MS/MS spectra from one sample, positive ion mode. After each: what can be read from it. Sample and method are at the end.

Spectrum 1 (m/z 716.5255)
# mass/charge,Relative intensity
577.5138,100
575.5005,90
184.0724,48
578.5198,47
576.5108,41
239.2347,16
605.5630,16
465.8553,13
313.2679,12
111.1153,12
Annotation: Ion formula probably C39H75NO8P+. Likely class: Glycerophospholipids. Confidence 0.74. tR 8.3 min.
Fragment ions: 576.5108: C33H71NO4P+; 575.5005: C37H67O4+; 239.2347: C16H31O+; 111.1153: C8H15+

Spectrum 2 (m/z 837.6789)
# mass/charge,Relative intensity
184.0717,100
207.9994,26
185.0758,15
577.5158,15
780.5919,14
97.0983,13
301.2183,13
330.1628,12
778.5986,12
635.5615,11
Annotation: Tentatively the lipid SM 44:4;O2 (C49H93N2O6P, [M+H]+). A better scan would help confirm this. Confidence 0.63. tR 8.4 min.
Fragment ions: 207.9994: C5H7NO6P+

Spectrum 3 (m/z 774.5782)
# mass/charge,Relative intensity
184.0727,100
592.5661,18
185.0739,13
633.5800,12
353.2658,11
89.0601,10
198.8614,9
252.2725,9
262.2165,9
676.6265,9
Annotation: By mass alone: 89.0601 C4H9O2+. tR 8.4 min.

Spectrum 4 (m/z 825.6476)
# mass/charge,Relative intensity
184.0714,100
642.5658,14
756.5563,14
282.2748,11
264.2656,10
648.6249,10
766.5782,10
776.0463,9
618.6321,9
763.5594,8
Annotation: Likely the lipid SM 42:4;O3 (C47H89N2O7P, [M+H]+). Confidence 0.74. tR 8.5 min.
Fragment ions: 766.5782: C44H81NO7P+; 648.6249: C42H82NO3+; 264.2656: C18H34N+

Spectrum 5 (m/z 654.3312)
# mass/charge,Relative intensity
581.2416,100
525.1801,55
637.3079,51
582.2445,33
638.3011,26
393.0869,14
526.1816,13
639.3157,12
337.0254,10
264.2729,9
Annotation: Ion formula probably C33H54NO8P2+. The call may need more than this one scan. Confidence 0.69. tR 8.7 min.
Fragment ions: 638.3011: C32H50NO8P2+; 637.3079: C33H51O8P2+; 581.2416: C29H43O8P2+; 525.1801: C25H35O8P2+; 393.0869: C15H23O8P2+

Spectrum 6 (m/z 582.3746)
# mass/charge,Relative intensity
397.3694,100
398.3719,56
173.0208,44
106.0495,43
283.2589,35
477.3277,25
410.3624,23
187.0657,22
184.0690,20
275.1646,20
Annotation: Tentatively the lipid LPS 22:0 (C28H56NO9P, [M+H]+). Confidence 0.54. tR 8.8 min.
Fragment ions: 410.3624: C25H48NO3+; 397.3694: C25H49O3+; 275.1646: C17H23O3+; 173.0208: C3H10O6P+; 106.0495: C3H8NO3+

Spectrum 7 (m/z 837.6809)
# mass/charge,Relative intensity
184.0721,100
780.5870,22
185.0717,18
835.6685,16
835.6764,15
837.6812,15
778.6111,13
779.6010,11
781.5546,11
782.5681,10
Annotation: Tentatively the lipid SM 44:4;O2 (C49H93N2O6P, [M+H]+). Confidence 0.66. tR 9.0 min.
Fragment ions: 779.6010: C45H84N2O6P+; 778.6111: C46H85NO6P+

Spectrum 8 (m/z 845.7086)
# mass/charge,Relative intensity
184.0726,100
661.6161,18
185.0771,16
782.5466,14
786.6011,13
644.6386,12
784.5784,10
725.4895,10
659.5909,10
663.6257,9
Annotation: Likely the lipid PC O-40:2 (C48H94NO7P, [M+NH4]+). Confidence 0.74. tR 9.1 min.

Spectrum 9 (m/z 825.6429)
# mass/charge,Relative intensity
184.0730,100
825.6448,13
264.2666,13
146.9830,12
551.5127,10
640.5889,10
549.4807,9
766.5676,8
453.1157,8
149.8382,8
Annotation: Tentatively the lipid SM 42:4;O3 (C47H89N2O7P, [M+H]+). A better scan would help confirm this. Confidence 0.69. tR 9.1 min.
Fragment ions: 825.6448: precursor; 766.5676: C44H81NO7P+; 264.2666: C18H34N+; 146.9830: C4H4O4P+

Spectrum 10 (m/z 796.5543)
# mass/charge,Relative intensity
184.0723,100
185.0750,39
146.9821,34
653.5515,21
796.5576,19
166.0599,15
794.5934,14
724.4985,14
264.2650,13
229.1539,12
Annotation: Tentatively the lipid PC 36:5;O (C44H78NO9P, [M+H]+). A better scan would help confirm this. Confidence 0.66. tR 9.3 min.
Fragment ions: 724.4985: C44H71NO5P+; 653.5515: C43H73O4+

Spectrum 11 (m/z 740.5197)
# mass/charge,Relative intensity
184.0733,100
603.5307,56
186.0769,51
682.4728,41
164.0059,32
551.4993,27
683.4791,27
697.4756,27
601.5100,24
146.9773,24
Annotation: Ion formula probably C41H75NO8P+. Confidence 0.69. tR 9.4 min.
Fragment ions: 697.4756: C39H70O8P+; 682.4728: C38H69NO7P+; 603.5307: C39H71O4+; 551.4993: C35H67O4+; 186.0769: C8H12NO4+

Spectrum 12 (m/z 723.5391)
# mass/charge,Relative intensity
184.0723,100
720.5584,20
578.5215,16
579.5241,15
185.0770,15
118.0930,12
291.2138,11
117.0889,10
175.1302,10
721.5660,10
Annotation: Ion formula probably C41H76N2O6P+. A better scan would help confirm this. Confidence 0.72. tR 9.4 min.

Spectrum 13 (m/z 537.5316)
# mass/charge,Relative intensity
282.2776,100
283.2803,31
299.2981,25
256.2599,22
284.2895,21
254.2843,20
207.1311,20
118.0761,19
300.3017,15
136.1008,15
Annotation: Ion formula probably C34H69N2O2+. The call may need more than this one scan. Much of the strong signal is not assigned to this ion. tR 9.6 min.

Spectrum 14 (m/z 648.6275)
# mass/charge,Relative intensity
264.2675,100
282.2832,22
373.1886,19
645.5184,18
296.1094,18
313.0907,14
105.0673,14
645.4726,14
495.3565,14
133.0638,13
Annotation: Ion formula probably C42H82NO3+. tR 9.6 min.

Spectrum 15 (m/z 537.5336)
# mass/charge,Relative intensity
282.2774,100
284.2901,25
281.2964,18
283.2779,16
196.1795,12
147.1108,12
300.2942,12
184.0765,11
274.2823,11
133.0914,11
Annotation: Ion formula probably C34H69N2O2+. A better scan would help confirm this. tR 10.0 min.

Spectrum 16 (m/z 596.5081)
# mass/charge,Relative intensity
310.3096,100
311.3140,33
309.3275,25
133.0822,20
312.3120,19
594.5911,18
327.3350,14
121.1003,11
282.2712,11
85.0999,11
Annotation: By mass alone: 85.0999 C6H13+. tR 10.0 min.

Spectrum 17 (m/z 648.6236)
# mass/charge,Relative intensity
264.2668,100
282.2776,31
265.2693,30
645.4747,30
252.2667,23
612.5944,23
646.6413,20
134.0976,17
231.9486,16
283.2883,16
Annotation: Tentatively the lipid Cer 42:2;O2 (C42H81NO3, [M+H]+). tR 10.1 min.

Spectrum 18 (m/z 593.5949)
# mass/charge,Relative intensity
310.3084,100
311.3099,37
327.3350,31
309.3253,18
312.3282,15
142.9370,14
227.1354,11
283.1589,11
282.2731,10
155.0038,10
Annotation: Ion formula probably C38H77N2O2+. Confidence 0.67. tR 10.1 min.
Fragment ions: 327.3350: C20H43N2O+; 310.3084: C20H40NO+; 309.3253: C20H41N2+
Chance of each structure for C38H76N2O2 [M+H]+: 0.38 CCCCCCCCCCCCCCCCCC(=O)NCCNC(=O)CCCCCCCCCCCCCCCCC; 0.04 CC(C)CCCCCCCCCCCCCCC(=O)NCCNC(=O)CCCCCCCCCCCCCCC(C)C; 0.58 something else

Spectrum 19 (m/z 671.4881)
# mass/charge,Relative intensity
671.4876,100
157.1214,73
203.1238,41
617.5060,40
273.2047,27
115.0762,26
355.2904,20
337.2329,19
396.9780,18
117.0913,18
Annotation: By mass alone: 115.0762 C6H11O2+. tR 10.2 min.

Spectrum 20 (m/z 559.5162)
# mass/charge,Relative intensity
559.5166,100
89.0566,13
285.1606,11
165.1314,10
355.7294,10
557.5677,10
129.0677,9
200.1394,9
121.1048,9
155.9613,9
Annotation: The ion is C34H68N2NaO2+. This ion alone may not settle the call. tR 10.3 min.

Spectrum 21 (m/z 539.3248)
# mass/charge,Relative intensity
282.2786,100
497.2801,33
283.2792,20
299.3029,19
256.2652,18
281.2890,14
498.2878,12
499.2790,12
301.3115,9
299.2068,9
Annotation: Ion formula probably C31H49NaO4P+. This ion alone may not settle the call. Much of the strong signal is not assigned to this ion. tR 10.4 min.

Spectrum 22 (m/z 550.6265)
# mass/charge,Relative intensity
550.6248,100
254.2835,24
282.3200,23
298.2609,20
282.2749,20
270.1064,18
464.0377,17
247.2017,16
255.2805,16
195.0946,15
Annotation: Ion formula probably C38H80N+. A better scan would help confirm this. Much of the strong signal is not assigned to this ion. tR 10.5 min.

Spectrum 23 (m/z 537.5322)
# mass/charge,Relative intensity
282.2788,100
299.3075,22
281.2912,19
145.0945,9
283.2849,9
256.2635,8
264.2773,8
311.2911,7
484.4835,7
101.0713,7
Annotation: C34H69N2O2+; most likely C34H68N2O2 as [M+H]+. No structure assigned. A better scan would help confirm this. Confidence 0.70. tR 10.5 min.
Fragment ions: 484.4835: C34H62N+; 311.2911: C20H39O2+; 282.2788: C18H36NO+; 256.2635: C16H34NO+; 101.0713: C4H9N2O+
Chance of each structure for C34H68N2O2 [M+H]+: 0.24 N-[2-(hexadecanoylamino)ethyl]hexadecanamide, CCCCCCCCCCCCCCCC(=O)NCCNC(=O)CCCCCCCCCCCCCCC; 0.03 2-hexyl-N-[2-(2-hexyldecanoylamino)ethyl]decanamide, CCCCCCCCC(CCCCCC)C(=O)NCCNC(=O)C(CCCCCC)CCCCCCCC; 0.73 something else

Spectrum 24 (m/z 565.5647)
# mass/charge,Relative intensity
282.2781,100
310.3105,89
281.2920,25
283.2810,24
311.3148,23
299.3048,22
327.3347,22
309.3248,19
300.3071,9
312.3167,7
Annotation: [M+H]+ of C36H72N2O2; probably N-[2-(hexadecanoylamino)ethyl]octadecanamide, CCCCCCCCCCCCCCCCCC(=O)NCCNC(=O)CCCCCCCCCCCCCCC or a near isomer. Confidence 0.72. tR 10.7 min.
Fragment ions: 327.3347: C20H43N2O+; 310.3105: C20H40NO+; 309.3248: C20H41N2+; 299.3048: C18H39N2O+; 282.2781: C18H36NO+; 281.2920: C18H37N2+
Chance of each structure for C36H72N2O2 [M+H]+: 0.72 N-[2-(hexadecanoylamino)ethyl]octadecanamide, CCCCCCCCCCCCCCCCCC(=O)NCCNC(=O)CCCCCCCCCCCCCCC; 0.28 something else

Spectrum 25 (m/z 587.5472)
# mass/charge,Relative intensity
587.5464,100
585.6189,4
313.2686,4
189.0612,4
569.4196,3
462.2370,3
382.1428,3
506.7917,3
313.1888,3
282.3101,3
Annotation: The ion is C36H72N2NaO2+. This ion alone may not settle the call. tR 10.8 min.

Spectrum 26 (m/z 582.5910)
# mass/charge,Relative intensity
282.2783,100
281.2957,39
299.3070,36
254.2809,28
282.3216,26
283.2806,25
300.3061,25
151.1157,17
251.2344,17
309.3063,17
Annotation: The ion is C36H76N3O2+. This ion alone may not settle the call. Much of the strong signal is not assigned to this ion. tR 11.0 min.

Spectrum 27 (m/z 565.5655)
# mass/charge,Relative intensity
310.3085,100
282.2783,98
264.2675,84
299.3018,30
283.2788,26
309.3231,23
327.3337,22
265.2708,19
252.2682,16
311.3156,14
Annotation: Tentatively N-[2-(hexadecanoylamino)ethyl]octadecanamide, CCCCCCCCCCCCCCCCCC(=O)NCCNC(=O)CCCCCCCCCCCCCCC or a related isomer (C36H72N2O2, [M+H]+). Confidence 0.68. tR 11.2 min.
Fragment ions: 327.3337: C20H43N2O+; 310.3085: C20H40NO+; 309.3231: C20H41N2+; 282.2783: C18H36NO+; 264.2675: C18H34N+; 252.2682: C17H34N+
Chance of each structure for C36H72N2O2 [M+H]+: 0.68 N-[2-(hexadecanoylamino)ethyl]octadecanamide, CCCCCCCCCCCCCCCCCC(=O)NCCNC(=O)CCCCCCCCCCCCCCC; 0.32 something else

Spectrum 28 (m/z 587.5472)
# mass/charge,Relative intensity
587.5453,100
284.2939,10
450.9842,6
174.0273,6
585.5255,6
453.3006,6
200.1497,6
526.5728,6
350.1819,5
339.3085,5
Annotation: The ion is C36H72N2NaO2+. This ion alone may not settle the call. tR 11.3 min.

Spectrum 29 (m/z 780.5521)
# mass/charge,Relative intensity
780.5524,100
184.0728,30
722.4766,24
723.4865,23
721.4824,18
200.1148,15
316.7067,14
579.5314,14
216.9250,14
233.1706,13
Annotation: Ion formula probably C44H79NO8P+. tR 11.3 min.

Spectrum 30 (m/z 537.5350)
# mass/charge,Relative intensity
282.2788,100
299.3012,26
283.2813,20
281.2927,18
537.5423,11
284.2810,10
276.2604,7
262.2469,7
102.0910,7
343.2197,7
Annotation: C34H69N2O2+; most likely C34H68N2O2 as [M+H]+. No structure assigned. Confidence 0.74. tR 11.7 min.
Fragment ions: 282.2788: C18H36NO+; 281.2927: C18H37N2+; 102.0910: C5H12NO+
Chance of each structure for C34H68N2O2 [M+H]+: 0.38 N-[2-(hexadecanoylamino)ethyl]hexadecanamide, CCCCCCCCCCCCCCCC(=O)NCCNC(=O)CCCCCCCCCCCCCCC; 0.04 2-hexyl-N-[2-(2-hexyldecanoylamino)ethyl]decanamide, CCCCCCCCC(CCCCCC)C(=O)NCCNC(=O)C(CCCCCC)CCCCCCCC; 0.58 something else

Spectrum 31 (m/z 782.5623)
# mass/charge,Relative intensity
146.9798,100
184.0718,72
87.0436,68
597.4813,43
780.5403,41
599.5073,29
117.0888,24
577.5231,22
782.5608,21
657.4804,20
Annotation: Ion formula probably C44H81NO8P+. A better scan would help confirm this. tR 11.7 min.

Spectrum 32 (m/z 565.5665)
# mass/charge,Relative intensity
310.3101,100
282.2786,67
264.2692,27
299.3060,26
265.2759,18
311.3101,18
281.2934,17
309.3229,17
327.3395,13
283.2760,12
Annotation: Ion formula probably C36H73N2O2+. Confidence 0.57. tR 11.8 min.
Fragment ions: 310.3101: C20H40NO+; 309.3229: C20H41N2+; 299.3060: C18H39N2O+; 282.2786: C18H36NO+; 281.2934: C18H37N2+; 264.2692: C18H34N+
Chance of each structure for C36H72N2O2 [M+H]+: 0.34 N-[2-(hexadecanoylamino)ethyl]octadecanamide, CCCCCCCCCCCCCCCCCC(=O)NCCNC(=O)CCCCCCCCCCCCCCC; 0.06 N-[4-(hexadecanoylamino)butyl]hexadecanamide, CCCCCCCCCCCCCCCC(=O)NCCCCNC(=O)CCCCCCCCCCCCCCC; 0.60 something else

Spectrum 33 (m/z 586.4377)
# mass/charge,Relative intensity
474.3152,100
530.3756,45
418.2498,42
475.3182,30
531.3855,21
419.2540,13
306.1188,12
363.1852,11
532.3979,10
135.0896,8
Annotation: Ion formula probably C38H56N3O2+. A better scan would help confirm this. tR 11.8 min.

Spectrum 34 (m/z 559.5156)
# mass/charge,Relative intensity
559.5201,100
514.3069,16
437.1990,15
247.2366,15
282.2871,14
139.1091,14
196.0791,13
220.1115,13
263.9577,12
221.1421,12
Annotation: Ion formula probably C34H68N2NaO2+. This ion alone may not settle the call. tR 11.8 min.

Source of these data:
Species named by the depositors: Homo sapiens
Mass spectrometer: maXis
Preparation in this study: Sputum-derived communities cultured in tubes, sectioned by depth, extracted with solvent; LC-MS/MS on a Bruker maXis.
Material: sputum culture section
Data set: 3D WinCF Tubes
